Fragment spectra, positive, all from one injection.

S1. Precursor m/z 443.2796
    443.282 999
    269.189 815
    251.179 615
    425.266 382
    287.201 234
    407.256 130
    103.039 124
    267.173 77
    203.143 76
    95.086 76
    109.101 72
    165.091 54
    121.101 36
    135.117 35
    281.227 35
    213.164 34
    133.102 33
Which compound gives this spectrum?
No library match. No confident formula. Fragments with one fitting formula: 109.101 C8H13+, 103.039 C4H7O3+, 95.086 C7H11+. RT 5.5 min.

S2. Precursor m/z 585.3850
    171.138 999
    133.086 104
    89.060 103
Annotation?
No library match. No confident formula. Fragments with one fitting formula: 171.138 C10H19O2+, 133.086 C6H13O3+, 89.060 C4H9O2+. RT 5.6 min.

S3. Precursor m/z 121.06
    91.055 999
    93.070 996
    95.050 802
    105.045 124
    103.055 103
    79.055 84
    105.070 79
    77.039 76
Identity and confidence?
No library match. No confident formula. RT 5.7 min.

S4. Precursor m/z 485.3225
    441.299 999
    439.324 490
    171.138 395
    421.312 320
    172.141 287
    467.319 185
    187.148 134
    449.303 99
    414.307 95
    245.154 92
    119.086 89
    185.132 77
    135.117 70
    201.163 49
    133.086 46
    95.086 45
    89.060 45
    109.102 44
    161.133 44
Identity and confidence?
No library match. No confident formula. Fragments with one fitting formula: 171.138 C10H19O2+, 135.117 C10H15+, 119.086 C9H11+. RT 5.7 min.

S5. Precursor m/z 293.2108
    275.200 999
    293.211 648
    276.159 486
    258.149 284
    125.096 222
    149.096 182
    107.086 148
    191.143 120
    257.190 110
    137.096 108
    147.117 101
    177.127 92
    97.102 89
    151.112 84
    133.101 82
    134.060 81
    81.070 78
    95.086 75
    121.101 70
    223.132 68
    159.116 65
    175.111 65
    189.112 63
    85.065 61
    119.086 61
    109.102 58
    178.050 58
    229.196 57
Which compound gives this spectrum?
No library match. No confident formula. Fragments with one fitting formula: 159.116 C12H15+, 151.112 C10H15O+, 149.096 C10H13O+, 147.117 C11H15+, 137.096 C9H13O+, 133.101 C10H13+, 125.096 C8H13O+, 121.101 C9H13+, 119.086 C9H11+, 109.102 C8H13+, 107.086 C8H11+, 97.102 C7H13+, 95.086 C7H11+, 85.065 C5H9O+, 81.070 C6H9+. RT 5.5 min.

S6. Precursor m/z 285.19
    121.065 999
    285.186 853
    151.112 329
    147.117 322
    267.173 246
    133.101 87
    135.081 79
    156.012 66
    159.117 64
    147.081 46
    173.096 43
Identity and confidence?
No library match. No confident formula. Fragments with one fitting formula: 151.112 C10H15O+. RT 5.6 min.

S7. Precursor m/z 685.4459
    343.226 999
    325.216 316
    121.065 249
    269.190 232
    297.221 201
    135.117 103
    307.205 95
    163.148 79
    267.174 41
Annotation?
The ion at 343.226 would be the monomer if this is a proton-bound dimer. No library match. No confident formula. Fragments with one fitting formula: 163.148 C12H19+, 135.117 C10H15+, 121.065 C8H9O+. RT 5.7 min.

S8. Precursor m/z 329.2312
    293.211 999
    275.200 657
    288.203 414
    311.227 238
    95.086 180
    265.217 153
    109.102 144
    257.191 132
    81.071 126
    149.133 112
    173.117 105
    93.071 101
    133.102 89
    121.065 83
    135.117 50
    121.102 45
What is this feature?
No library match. No confident formula. Fragments with one fitting formula: 173.117 C9H17O3+, 149.133 C11H17+, 133.102 C10H13+, 121.065 C8H9O+, 95.086 C7H11+. RT 5.5 min.

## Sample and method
Source: Homo sapiens
Instrument: Q Exactive
Sample metadata: material: feces; method: Q Exactive
Project: AMG SeedGrant
Accession: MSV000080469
